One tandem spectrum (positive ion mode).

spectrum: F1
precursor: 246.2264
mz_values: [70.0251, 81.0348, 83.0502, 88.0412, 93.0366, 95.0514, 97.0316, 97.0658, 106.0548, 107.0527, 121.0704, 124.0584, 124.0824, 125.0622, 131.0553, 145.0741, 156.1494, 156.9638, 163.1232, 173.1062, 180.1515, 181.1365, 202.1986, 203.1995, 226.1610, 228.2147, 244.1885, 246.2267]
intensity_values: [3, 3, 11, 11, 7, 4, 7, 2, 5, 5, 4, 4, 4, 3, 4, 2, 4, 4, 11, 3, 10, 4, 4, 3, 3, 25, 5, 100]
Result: Precursor loses H2O to 228.2147. tR 228 s.

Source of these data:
Mass spectrometer: impact HD
Sample: run type: blank
Dataset: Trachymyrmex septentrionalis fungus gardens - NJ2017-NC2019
